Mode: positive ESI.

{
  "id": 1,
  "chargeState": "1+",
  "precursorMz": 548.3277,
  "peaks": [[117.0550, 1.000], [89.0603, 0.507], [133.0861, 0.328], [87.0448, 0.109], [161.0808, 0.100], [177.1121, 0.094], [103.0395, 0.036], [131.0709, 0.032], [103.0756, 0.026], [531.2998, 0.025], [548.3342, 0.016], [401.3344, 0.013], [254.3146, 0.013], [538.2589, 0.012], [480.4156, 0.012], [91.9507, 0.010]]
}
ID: [M+NH4]+ of C23H46O13, probably COC(=O)COCCOCCOCCOCCOCCOCCOCCOCCOCCOCCO. Likely class: Carboxylic acids and derivatives. Elutes at 4.9 min.
Possible structures for C23H46O13 [M+NH4]+ (probability): COC(=O)COCCOCCOCCOCCOCCOCCOCCOCCOCCOCCO (0.73); O=C(O)CCOCCOCCOCCOCCOCCOCCOCCOCCOCCOCCO (0.04); none of these (0.23)
Peaks: 548.3342 C23H50NO13+ (precursor); 177.1121 C8H17O4+ (piece *CCOCCOCCOCCO); 161.0808 C7H13O4+; 133.0861 C6H13O3+ (piece *CCOCCOCCO); 117.0550 C5H9O3+; 89.0603 C4H9O2+ (piece *CCOCCO); 87.0448 C4H7O2+

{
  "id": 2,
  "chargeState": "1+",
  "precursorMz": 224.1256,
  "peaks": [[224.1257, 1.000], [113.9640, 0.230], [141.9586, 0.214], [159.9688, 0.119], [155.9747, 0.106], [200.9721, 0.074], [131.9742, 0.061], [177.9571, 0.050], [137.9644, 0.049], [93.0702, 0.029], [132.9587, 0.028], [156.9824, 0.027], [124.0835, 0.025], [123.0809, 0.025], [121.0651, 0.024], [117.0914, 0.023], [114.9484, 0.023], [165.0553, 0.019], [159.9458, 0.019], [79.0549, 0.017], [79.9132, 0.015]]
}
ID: Composition C10H19NNaO3+; not identified further. This ion alone may not settle the call. Elutes at 4.9 min.

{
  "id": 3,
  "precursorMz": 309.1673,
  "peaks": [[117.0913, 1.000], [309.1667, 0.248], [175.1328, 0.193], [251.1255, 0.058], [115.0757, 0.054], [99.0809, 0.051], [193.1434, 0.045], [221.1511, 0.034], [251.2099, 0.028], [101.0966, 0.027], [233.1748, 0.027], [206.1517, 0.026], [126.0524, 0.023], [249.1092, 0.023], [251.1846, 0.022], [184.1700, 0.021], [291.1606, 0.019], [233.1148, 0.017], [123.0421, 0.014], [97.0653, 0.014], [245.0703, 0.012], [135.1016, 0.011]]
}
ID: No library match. No formula scored well. Small ions: 117.0913 C6H13O2+, 115.0757 C6H11O2+, 99.0809 C6H11O+. Elutes at 5.4 min.

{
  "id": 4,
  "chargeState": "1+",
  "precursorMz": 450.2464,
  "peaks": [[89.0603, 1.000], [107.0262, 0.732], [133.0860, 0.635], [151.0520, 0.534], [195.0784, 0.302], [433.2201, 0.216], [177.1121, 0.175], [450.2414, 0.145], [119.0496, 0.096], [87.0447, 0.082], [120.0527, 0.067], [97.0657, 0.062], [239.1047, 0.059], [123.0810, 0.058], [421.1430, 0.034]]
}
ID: [M+NH4]+ of C18H37ClO9, probably OCCOCCOCCOCCOCCOCCOCCOCCOCCCl. Elutes at 5.2 min.
Possible structures for C18H37ClO9 [M+NH4]+ (probability): OCCOCCOCCOCCOCCOCCOCCOCCOCCCl (0.76); none of these (0.24)
Peaks: 433.2201 C18H38ClO9+ loss of NH3; 239.1047 C10H20ClO4+ (piece *CCOCCOCCOCCOCCCl); 195.0784 C8H16ClO3+ (piece *CCOCCOCCOCCCl); 177.1121 C8H17O4+ (piece *CCOCCOCCOCCO); 151.0520 C6H12ClO2+ (piece *CCOCCOCCCl); 133.0860 C6H13O3+ (piece *CCOCCOCCO); 123.0810 C8H11O+; 119.0496 C8H7O+; 107.0262 C4H8ClO+ (piece *CCOCCCl); 97.0657 C6H9O+; 89.0603 C4H9O2+ (piece *CCOCCO); 87.0447 C4H7O2+

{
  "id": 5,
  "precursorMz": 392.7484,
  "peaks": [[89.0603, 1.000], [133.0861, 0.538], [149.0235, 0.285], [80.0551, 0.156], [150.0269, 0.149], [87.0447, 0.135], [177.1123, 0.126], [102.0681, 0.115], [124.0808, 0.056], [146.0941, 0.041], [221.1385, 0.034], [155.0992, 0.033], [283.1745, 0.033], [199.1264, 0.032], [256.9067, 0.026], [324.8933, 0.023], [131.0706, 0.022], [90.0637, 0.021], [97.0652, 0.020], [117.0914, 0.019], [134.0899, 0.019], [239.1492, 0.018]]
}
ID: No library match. No formula scored well. Small ions: 149.0235 C8H5O3+, 133.0861 C6H13O3+, 89.0603 C4H9O2+, 87.0447 C4H7O2+. Elutes at 5.1 min.

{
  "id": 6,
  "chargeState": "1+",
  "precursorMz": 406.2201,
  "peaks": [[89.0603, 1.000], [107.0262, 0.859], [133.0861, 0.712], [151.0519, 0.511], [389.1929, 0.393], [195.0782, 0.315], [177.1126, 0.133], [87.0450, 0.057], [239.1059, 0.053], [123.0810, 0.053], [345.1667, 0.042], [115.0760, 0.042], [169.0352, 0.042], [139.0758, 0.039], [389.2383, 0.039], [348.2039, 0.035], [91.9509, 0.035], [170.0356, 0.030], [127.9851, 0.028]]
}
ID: [M+NH4]+ of C16H33ClO8; best candidate, uncertain: OCCOCCOCCOCCOCCOCCOCCOCCCl. Likely class: Organooxygen compounds. Elutes at 5.0 min.
Possible structures for C16H33ClO8 [M+NH4]+ (probability): OCCOCCOCCOCCOCCOCCOCCOCCCl (0.68); none of these (0.32)
Peaks: 195.0782 C8H16ClO3+; 177.1126 C8H17O4+; 169.0352 C4H9O7+; 151.0519 C6H12ClO2+; 133.0861 C6H13O3+; 123.0810 C8H11O+; 115.0760 C6H11O2+; 107.0262 C4H8ClO+; 89.0603 C4H9O2+; 87.0450 C4H7O2+

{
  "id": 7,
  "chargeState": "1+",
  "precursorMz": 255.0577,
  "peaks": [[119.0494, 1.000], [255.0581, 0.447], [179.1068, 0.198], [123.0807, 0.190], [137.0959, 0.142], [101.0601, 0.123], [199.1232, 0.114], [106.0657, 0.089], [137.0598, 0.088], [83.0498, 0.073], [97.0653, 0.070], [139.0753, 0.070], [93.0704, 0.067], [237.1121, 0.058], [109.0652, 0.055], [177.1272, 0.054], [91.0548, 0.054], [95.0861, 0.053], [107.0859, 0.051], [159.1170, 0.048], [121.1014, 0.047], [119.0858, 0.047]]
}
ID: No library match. No formula scored well. Small ions: 101.0601 C5H9O2+, 91.0548 C7H7+. Elutes at 5.3 min.

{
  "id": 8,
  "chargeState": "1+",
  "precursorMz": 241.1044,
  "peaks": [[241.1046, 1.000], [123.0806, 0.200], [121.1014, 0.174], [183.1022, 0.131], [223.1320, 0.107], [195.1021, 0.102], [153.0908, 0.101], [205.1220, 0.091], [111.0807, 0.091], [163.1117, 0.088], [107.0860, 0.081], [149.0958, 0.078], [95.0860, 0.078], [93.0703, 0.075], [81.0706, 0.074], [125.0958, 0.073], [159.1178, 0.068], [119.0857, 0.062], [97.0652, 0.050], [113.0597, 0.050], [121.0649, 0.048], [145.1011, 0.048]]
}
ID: Tentative composition C10H18NaO5+. The call may need more than this one scan. Elutes at 5.2 min.
Peaks: 241.1046 C10H18NaO5+ (precursor); 183.1022 C10H15O3+ loss of H3NaO2; 153.0908 C9H13O2+ loss of CH5NaO3; 149.0958 C10H13O+ loss of H5NaO4; 125.0958 C8H13O+; 123.0806 C8H11O+; 121.1014 C9H13+; 121.0649 C8H9O+; 119.0857 C9H11+; 113.0597 C6H9O2+; 111.0807 C7H11O+; 107.0860 C8H11+; 97.0652 C6H9O+; 95.0860 C7H11+; 93.0703 C7H9+; 81.0706 C6H9+

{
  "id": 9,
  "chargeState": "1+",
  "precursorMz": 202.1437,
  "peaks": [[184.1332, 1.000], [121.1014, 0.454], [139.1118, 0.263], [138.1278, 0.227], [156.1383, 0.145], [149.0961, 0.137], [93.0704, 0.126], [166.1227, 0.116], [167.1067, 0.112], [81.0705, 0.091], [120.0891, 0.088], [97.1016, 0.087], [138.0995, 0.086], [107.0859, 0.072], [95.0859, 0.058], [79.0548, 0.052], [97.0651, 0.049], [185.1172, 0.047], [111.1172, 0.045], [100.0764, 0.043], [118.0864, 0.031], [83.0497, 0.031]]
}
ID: [M+H]+ of C10H19NO3; best candidate, uncertain: 10-amino-10-oxodecanoic acid, NC(=O)CCCCCCCCC(=O)O. Elutes at 5.0 min.
Possible structures for C10H19NO3 [M+H]+ (probability): 10-amino-10-oxodecanoic acid, NC(=O)CCCCCCCCC(=O)O (0.61); 8-amino-3,6-dimethyl-8-oxooctanoic acid, CC(CCC(C)CC(=O)O)CC(N)=O (0.08); none of these (0.31)
Peaks: 185.1172 C10H17O3+ loss of NH3; 184.1332 C10H18NO2+ loss of H2O; 167.1067 C10H15O2+ loss of H2O + NH3; 166.1227 C10H16NO+ loss of 2 H2O; 156.1383 C9H18NO+ loss of CH2O2; 149.0961 C10H13O+ loss of 2 H2O + NH3; 139.1118 C9H15O+ loss of CH5NO2; 138.1278 C9H16N+ loss of CH2O2 + H2O; 121.1014 C9H13+ loss of CH7NO3; 111.1172 C8H15+ loss of C2H5NO3; 107.0859 C8H11+ loss of C2H9NO3; 100.0764 C5H10NO+; 97.1016 C7H13+; 97.0651 C6H9O+; 95.0859 C7H11+; 93.0704 C7H9+; 81.0705 C6H9+; 79.0548 C6H7+

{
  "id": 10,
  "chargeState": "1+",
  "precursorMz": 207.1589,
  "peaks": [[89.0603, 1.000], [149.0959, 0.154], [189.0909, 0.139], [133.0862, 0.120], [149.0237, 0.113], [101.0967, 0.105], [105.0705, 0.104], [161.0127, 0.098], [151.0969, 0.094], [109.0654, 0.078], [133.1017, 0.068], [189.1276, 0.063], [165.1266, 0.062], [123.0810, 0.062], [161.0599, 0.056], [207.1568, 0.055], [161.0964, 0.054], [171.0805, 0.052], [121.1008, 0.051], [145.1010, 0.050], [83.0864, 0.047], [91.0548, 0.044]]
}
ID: Tentatively Triethylene glycol monobutyl ether, CCCCOCCOCCOCCO or a related isomer (C10H22O4, [M+H]+). Elutes at 5.3 min.
Peaks: 151.0969 C6H15O4+ loss of C4H8; 133.0862 C6H13O3+ loss of C4H10O; 123.0810 C8H11O+ loss of C2H12O3; 121.1008 C9H13+ loss of CH10O4; 109.0654 C7H9O+ loss of C3H14O3; 105.0705 C8H9+; 101.0967 C6H13O+; 91.0548 C7H7+; 89.0603 C4H9O2+; 83.0864 C6H11+

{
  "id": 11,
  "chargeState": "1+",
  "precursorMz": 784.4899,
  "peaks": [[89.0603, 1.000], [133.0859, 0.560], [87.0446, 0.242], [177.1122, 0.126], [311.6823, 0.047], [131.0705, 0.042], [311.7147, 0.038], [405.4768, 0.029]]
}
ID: [M+NH4]+ of C34H70O18, probably HO-PEG17-OH, OCCOCCOCCOCCOCCOCCOCCOCCOCCOCCOCCOCCOCCOCCOCCOCCOCCO. Likely class: Organooxygen compounds. Elutes at 5.1 min.
Possible structures for C34H70O18 [M+NH4]+ (probability): HO-PEG17-OH, OCCOCCOCCOCCOCCOCCOCCOCCOCCOCCOCCOCCOCCOCCOCCOCCOCCO (0.87); none of these (0.13)
Peaks: 177.1122 C8H17O4+ (piece *CCOCCOCCOCCO); 133.0859 C6H13O3+ (piece *CCOCCOCCO); 131.0705 C6H11O3+; 89.0603 C4H9O2+ (piece *CCOCCO); 87.0446 C4H7O2+

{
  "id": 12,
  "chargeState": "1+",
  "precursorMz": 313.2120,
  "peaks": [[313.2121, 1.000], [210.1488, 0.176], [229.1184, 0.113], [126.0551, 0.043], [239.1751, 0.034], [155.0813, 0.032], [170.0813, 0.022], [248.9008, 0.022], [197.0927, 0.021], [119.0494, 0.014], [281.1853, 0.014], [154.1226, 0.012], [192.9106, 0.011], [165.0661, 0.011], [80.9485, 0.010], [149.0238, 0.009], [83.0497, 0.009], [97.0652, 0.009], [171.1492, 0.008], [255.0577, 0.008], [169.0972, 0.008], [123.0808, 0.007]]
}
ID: Likely formula C16H28N2O4 ([M+H]+, ion C16H29N2O4+). Elutes at 5.2 min.
Peaks: 313.2121 C16H29N2O4+ (precursor); 229.1184 C10H17N2O4+ loss of C6H12; 210.1488 C12H20NO2+; 197.0927 C9H13N2O3+; 171.1492 C9H19N2O+; 170.0813 C8H12NO3+; 169.0972 C8H13N2O2+; 165.0661 C8H9N2O2+; 155.0813 C7H11N2O2+; 154.1226 C9H16NO+; 149.0238 C8H5O3+; 126.0551 C6H8NO2+; 123.0808 C8H11O+; 119.0494 C8H7O+; 97.0652 C6H9O+; 83.0497 C5H7O+

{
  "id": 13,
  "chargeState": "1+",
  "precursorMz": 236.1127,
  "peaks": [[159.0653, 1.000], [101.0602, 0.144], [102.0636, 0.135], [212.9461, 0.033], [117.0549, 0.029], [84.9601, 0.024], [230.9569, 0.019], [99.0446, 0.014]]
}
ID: [M+NH4]+ of C9H14O6, probably triacetin, CC(=O)OCC(COC(C)=O)OC(C)=O. Elutes at 5.0 min.
Possible structures for C9H14O6 [M+NH4]+ (probability): triacetin, CC(=O)OCC(COC(C)=O)OC(C)=O (0.73); 1,1-diacetyloxypropan-2-yl acetate, CC(=O)OC(C)C(OC(C)=O)OC(C)=O (0.06); none of these (0.21)
Peaks: 159.0653 C7H11O4+ loss of C2H7NO2; 101.0602 C5H9O2+

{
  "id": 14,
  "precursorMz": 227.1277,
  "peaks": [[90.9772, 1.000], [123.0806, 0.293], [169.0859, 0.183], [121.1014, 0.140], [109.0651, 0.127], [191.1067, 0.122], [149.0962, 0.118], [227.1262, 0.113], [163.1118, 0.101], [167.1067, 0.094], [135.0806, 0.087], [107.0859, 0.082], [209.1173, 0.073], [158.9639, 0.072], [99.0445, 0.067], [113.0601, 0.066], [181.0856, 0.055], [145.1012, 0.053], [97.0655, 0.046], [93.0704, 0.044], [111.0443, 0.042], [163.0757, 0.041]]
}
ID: Likely formula C12H18O4 ([M+H]+, ion C12H19O4+). Elutes at 5.0 min.
Peaks: 227.1262 C12H19O4+ (precursor); 209.1173 C12H17O3+ loss of H2O; 191.1067 C12H15O2+ loss of 2 H2O; 181.0856 C10H13O3+ loss of C2H6O; 169.0859 C9H13O3+ loss of C3H6O; 167.1067 C10H15O2+ loss of C2H4O2; 163.1118 C11H15O+ loss of CH2O2 + H2O; 163.0757 C10H11O2+ loss of C2H8O2; 149.0962 C10H13O+ loss of C2H6O3; 145.1012 C11H13+ loss of CH6O4; 135.0806 C9H11O+ loss of C3H8O3; 123.0806 C8H11O+; 121.1014 C9H13+; 113.0601 C6H9O2+; 111.0443 C6H7O2+; 109.0651 C7H9O+; 107.0859 C8H11+; 99.0445 C5H7O2+; 97.0655 C6H9O+; 93.0704 C7H9+

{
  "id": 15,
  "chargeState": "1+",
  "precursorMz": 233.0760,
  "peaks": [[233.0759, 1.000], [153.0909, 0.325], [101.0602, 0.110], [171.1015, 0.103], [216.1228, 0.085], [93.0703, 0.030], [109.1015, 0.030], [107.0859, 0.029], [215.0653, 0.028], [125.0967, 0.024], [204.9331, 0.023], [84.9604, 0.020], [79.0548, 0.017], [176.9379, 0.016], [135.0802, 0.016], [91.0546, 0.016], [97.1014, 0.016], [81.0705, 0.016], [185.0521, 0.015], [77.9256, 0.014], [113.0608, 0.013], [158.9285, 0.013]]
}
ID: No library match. No formula scored well. Small ions: 107.0859 C8H11+, 101.0602 C5H9O2+, 93.0703 C7H9+, 79.0548 C6H7+. Elutes at 5.2 min.

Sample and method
MS platform: Q Exactive
Method: positive mode
Run type: blank
Data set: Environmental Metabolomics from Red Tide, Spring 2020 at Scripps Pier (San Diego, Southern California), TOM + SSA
